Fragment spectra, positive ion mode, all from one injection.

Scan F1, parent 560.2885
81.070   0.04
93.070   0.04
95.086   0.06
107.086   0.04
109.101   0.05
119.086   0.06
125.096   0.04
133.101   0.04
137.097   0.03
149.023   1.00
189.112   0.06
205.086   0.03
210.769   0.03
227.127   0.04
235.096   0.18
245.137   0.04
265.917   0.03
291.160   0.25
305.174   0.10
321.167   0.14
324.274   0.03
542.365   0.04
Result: Low-mass fragments fit 119.086 C9H11+, 95.086 C7H11+. Elutes at 6.4 min.

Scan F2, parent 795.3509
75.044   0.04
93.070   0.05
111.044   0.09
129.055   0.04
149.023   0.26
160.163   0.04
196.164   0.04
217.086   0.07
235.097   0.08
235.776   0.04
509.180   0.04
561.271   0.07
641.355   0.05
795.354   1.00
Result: Low-mass fragments fit 129.055 C6H9O3+, 111.044 C6H7O2+, 93.070 C7H9+, 75.044 C3H7O2+. Elutes at 6.4 min.

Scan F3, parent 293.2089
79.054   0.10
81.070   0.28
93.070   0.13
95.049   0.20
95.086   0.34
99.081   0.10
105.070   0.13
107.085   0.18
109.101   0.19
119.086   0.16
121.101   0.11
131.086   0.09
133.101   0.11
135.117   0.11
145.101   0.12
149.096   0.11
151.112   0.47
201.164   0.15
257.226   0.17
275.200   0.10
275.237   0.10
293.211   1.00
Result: Low-mass fragments fit 109.101 C8H13+, 99.081 C6H11O+, 95.086 C7H11+, 93.070 C7H9+, 81.070 C6H9+. Tentative formulas, best first: C16H30NaO3+ 0.16. Elutes at 6.5 min.

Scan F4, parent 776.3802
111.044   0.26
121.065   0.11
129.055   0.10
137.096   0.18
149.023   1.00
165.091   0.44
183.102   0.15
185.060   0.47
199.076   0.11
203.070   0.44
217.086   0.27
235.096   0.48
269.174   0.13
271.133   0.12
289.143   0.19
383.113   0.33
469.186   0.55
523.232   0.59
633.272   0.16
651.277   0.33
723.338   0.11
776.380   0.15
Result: Low-mass fragments fit 137.096 C9H13O+, 129.055 C6H9O3+, 121.065 C8H9O+, 111.044 C6H7O2+. Elutes at 6.4 min.

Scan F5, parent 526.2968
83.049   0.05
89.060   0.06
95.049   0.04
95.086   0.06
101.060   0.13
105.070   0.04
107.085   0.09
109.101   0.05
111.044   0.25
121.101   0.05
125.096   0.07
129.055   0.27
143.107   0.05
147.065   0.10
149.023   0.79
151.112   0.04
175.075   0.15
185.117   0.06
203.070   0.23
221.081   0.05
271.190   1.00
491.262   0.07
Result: Low-mass fragments fit 147.065 C6H11O4+, 129.055 C6H9O3+, 111.044 C6H7O2+, 107.085 C8H11+, 101.060 C5H9O2+. Elutes at 6.1 min.

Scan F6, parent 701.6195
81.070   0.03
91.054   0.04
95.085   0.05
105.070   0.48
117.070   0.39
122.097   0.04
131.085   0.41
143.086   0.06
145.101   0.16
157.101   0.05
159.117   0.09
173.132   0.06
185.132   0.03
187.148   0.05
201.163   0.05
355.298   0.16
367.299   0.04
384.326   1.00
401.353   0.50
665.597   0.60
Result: Losses from the precursor: 2 H2O to 665.597. Assigned ions: 665.597 C44H77N2O2+, 401.353 C26H45N2O+, 384.326 C26H42NO+. [M+H]+ of C44H80N2O4; a weak lead is CCCCCCC(O)CCCCCCCCCCC(=O)NCc1cccc(CNC(=O)CCCCCCCCCCC(O)CCCCCC)c1 or something close to it. Class: Fatty Acyls. Elutes at 8.2 min.
Possible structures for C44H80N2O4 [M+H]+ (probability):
CCCCCCC(O)CCCCCCCCCCC(=O)NCc1cccc(CNC(=O)CCCCCCCCCCC(O)CCCCCC)c1 53%
none of these 47%

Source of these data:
Source given for the study: Homo sapiens
MS platform: Q Exactive
Run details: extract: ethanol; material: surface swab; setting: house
Data set: Homechem LCMS data
MassIVE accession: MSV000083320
